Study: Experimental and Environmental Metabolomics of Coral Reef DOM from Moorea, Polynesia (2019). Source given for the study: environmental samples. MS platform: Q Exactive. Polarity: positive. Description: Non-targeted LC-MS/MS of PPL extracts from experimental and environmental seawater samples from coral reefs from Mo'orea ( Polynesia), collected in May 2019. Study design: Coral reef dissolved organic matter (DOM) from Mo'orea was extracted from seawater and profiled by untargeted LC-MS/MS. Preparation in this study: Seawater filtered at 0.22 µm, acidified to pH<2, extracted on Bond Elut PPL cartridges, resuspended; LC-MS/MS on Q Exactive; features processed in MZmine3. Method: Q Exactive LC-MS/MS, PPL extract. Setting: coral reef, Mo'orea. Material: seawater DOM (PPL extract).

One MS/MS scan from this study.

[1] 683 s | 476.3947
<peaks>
199.1328,100 [C11H19O3+]
196.1696,60 [C12H22NO+]
197.1732,33
109.1018,16 [C8H13+]
95.0859,16 [C7H11+]
271.1926,15
81.0703,14 [C6H9+]
213.1970,12
213.1495,11 [C12H21O3+]
315.2188,10
123.1173,10 [C9H15+]
107.0858,9 [C8H11+]
229.1805,8 [C13H25O3+]
163.0766,8
185.1177,7 [C10H17O3+]
138.0912,7 [C8H12NO+]
95.0496,7 [C6H7O+]
151.1123,7 [C10H15O+]
133.1018,7 [C10H13+]
135.1176,7 [C10H15+]
212.1280,7 [C11H18NO3+]
109.0650,6 [C7H9O+]
</peaks>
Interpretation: Ion formula probably C26H54NO6+. Estimated probability 0.56.
